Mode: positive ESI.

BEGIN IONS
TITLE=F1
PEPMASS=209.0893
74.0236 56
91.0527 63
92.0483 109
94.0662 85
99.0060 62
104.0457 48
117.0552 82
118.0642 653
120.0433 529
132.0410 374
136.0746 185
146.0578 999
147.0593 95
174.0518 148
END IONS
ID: C10H12N2O3, seen as [M+H]+; assigned to Kynurenine, Nc1ccccc1C(=O)CC(N)C(=O)O. It comes off at 0.5 min.

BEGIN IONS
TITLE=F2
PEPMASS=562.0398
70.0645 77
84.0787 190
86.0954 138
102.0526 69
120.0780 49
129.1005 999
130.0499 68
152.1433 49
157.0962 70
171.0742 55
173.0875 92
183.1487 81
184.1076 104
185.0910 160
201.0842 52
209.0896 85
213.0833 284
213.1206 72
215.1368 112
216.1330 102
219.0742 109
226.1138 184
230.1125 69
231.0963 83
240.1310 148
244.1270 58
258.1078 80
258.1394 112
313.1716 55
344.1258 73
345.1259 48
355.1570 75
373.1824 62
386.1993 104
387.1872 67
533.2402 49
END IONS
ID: Small ions: 86.0954 C5H12N+, 84.0787 C5H10N+, 70.0645 C4H8N+. No confident formula. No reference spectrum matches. It comes off at 2.9 min.

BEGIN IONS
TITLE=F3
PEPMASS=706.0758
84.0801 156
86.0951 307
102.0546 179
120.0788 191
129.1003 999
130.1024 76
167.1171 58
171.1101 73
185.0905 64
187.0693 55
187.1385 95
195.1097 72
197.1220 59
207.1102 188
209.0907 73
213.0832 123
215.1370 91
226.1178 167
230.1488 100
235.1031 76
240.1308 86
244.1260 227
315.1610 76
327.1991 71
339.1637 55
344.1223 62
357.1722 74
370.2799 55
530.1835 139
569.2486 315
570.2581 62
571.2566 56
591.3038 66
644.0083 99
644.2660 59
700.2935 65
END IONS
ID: Small ions: 102.0546 C4H8NO2+, 86.0951 C5H12N+, 84.0801 C5H10N+. No confident formula. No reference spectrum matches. It comes off at 3.0 min.

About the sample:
Sample origin: Homo sapiens
Instrument: impact
Material: intestinal biopsy
Clinical group: inflammatory bowel disease
